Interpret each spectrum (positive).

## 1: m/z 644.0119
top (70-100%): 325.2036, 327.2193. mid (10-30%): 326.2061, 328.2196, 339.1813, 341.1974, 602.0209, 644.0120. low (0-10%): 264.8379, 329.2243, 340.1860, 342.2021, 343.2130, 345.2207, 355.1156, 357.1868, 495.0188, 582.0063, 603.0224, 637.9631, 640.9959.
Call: Likely inorganic or metal-containing ion. A better scan would help confirm this. tR 0.1 min.

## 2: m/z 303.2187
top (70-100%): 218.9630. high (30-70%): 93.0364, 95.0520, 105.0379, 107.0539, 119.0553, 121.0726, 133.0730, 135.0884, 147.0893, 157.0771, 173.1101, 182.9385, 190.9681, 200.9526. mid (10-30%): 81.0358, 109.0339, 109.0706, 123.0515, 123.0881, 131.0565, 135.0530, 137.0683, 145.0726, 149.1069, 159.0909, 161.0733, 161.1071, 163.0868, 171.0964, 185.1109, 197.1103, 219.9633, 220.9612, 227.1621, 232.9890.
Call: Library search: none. No confident formula. Fragments with one fitting formula: 161.1071 C10H13N2+, 149.1069 C9H13N2+. tR 0.2 min.

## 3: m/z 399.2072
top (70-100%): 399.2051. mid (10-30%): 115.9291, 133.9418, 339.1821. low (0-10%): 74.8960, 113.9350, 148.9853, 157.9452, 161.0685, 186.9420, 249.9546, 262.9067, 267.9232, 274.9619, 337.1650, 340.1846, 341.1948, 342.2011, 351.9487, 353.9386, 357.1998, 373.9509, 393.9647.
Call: Tentative composition C26H27N2O2+. A better scan would help confirm this. tR 1.5 min.

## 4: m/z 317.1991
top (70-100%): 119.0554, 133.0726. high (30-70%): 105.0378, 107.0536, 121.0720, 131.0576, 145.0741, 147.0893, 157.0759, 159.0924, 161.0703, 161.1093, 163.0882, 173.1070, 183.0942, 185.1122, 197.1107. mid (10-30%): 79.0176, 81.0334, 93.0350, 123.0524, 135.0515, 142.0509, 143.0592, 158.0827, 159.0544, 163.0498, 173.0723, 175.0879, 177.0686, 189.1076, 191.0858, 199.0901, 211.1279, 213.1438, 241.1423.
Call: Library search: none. No confident formula. Fragments with one fitting formula: 173.1070 C11H13N2+, 157.0759 C10H9N2+, 81.0334 C5H5O+, 79.0176 C5H3O+. tR 1.6 min.

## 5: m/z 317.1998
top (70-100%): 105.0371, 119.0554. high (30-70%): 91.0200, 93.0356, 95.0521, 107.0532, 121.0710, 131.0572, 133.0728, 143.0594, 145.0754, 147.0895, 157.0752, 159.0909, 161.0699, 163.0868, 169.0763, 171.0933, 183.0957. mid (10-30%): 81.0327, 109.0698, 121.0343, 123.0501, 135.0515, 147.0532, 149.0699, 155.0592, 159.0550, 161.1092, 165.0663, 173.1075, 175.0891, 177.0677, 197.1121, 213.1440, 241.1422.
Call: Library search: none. No confident formula. Fragments with one fitting formula: 173.1075 C11H13N2+, 145.0754 C9H9N2+. tR 2.2 min.

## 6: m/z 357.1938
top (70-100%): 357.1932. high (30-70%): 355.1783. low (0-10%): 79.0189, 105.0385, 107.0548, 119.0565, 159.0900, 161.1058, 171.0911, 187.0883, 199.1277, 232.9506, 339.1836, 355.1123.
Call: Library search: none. Ranked ion formulas (unconfirmed): C17H30N2O4P+ (score 0.62, explains 36%). If right, neutral C17H29N2O4P, [M+H]+. Under C17H30N2O4P+: assigned ions: 339.1836 C17H28N2O3P+, 171.0911 C11H11N2+. Neutral losses: H2O to 339.1836. tR 2.2 min.

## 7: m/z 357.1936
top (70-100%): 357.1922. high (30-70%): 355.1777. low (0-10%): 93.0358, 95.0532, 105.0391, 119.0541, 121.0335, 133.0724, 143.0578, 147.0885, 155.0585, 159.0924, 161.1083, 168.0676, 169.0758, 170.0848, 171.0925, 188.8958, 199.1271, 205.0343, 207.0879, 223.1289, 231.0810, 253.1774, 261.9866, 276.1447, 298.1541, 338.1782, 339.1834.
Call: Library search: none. Ranked ion formulas (unconfirmed): C17H30N2O4P+ (score 0.50, explains 40%). If right, neutral C17H29N2O4P, [M+H]+. Under C17H30N2O4P+: fragments: 339.1834 C17H28N2O3P+, 169.0758 C11H9N2+, 155.0585 C3H12N2O3P+, 143.0578 C2H12N2O3P+. Neutral losses: H2O to 339.1834. tR 2.8 min.

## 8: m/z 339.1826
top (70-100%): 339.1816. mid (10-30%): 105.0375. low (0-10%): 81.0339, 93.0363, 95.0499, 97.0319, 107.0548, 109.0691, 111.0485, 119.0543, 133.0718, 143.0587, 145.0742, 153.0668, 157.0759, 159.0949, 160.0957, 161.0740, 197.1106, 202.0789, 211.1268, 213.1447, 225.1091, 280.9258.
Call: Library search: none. No confident formula. Fragments with one fitting formula: 157.0759 C10H9N2+, 81.0339 C5H5O+. tR 2.9 min.

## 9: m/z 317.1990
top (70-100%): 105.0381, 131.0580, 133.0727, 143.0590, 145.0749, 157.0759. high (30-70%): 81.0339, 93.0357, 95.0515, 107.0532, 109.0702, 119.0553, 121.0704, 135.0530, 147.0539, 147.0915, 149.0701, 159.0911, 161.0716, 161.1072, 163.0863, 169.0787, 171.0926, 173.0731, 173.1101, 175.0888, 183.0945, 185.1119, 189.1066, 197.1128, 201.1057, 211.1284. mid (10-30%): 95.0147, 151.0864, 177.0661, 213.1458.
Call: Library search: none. No confident formula. Fragments with one fitting formula: 161.1072 C10H13N2+, 159.0911 C10H11N2+, 157.0759 C10H9N2+, 147.0915 C9H11N2+, 81.0339 C5H5O+. Often a marker: 159.0911 (tryptophan immonium); isomers are possible. tR 2.9 min.

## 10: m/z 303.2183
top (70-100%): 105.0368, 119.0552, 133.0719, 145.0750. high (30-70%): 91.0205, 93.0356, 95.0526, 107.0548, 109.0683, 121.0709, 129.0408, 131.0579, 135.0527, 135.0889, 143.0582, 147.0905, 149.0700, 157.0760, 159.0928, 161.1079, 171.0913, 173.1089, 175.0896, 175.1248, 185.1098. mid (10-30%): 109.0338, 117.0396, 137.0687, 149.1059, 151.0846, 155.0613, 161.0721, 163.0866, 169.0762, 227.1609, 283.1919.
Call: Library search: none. No confident formula. Fragments with one fitting formula: 171.0913 C11H11N2+, 161.1079 C10H13N2+, 157.0760 C10H9N2+. tR 3.2 min.

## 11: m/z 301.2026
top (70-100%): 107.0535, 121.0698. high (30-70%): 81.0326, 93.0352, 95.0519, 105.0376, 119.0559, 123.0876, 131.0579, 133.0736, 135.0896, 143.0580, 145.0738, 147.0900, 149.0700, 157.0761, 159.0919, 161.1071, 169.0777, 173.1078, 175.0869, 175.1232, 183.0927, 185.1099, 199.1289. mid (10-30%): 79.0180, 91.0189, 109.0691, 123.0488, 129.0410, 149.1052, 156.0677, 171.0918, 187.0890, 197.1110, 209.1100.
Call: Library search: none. No confident formula. Fragments with one fitting formula: 173.1078 C11H13N2+, 171.0918 C11H11N2+, 161.1071 C10H13N2+, 159.0919 C10H11N2+, 157.0761 C10H9N2+, 79.0180 C5H3O+. Often a marker: 159.0919 (tryptophan immonium); isomers are possible. tR 3.2 min.

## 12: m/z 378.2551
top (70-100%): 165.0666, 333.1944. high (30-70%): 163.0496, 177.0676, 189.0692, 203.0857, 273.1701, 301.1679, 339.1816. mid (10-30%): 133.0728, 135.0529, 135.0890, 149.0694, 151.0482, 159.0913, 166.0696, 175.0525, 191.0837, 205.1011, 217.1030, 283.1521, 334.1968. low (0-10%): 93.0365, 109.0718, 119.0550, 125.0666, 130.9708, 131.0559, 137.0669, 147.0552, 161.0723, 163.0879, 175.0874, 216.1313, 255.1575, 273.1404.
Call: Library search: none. No confident formula. Fragments with one fitting formula: 159.0913 C10H11N2+. tR 3.2 min.

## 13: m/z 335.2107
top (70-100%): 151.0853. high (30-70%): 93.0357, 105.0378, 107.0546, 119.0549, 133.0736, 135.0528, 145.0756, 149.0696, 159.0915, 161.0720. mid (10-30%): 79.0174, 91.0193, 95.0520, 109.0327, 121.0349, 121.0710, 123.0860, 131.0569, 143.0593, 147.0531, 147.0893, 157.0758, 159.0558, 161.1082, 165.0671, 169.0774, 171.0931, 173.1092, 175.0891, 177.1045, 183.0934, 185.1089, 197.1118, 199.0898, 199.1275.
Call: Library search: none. No confident formula. Fragments with one fitting formula: 159.0915 C10H11N2+, 157.0758 C10H9N2+, 145.0756 C9H9N2+, 79.0174 C5H3O+. Often a marker: 159.0915 (tryptophan immonium); isomers are possible. tR 3.3 min.

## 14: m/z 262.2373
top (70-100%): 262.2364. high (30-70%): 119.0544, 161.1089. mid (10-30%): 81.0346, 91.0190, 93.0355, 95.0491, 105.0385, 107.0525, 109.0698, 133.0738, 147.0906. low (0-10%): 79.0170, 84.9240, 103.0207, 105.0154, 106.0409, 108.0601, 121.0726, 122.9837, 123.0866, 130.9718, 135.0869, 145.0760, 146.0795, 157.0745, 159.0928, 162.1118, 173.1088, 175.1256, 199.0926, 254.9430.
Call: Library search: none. No confident formula. tR 3.4 min.

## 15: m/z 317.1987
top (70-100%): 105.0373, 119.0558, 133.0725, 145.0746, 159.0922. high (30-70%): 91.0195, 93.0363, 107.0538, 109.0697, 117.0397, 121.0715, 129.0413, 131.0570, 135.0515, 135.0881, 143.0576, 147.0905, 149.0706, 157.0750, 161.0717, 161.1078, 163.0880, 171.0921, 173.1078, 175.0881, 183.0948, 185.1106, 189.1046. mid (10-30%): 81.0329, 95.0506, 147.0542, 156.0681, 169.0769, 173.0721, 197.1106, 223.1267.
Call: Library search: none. No confident formula. Fragments with one fitting formula: 173.1078 C11H13N2+, 171.0921 C11H11N2+, 161.1078 C10H13N2+, 159.0922 C10H11N2+. Often a marker: 159.0922 (tryptophan immonium); isomers are possible. tR 3.4 min.

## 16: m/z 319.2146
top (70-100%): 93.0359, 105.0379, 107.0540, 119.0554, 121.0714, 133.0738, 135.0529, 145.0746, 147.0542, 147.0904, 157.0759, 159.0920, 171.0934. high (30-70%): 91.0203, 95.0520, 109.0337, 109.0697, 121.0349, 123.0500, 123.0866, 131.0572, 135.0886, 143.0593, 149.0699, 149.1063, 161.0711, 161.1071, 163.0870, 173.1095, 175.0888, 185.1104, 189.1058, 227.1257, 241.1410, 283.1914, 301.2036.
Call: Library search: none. No confident formula. Neutral losses: H2O to 301.2036. Fragments with one fitting formula: 161.1071 C10H13N2+, 159.0920 C10H11N2+, 157.0759 C10H9N2+. Often a marker: 159.0920 (tryptophan immonium); isomers are possible. tR 3.5 min.

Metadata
Sample origin: Sarcophyton glaucum
Mass spectrometer: maXis
Sample: latitude and longitude as deposited: 7.18 N, 134.36 E; extract: dichloromethane-methanol (1:1); method: C18 reverse phase, ESI positive, maXis; genotype: clade F; material: soft coral tissue, dried
Data set: Sarcophyton coral samples from Palau
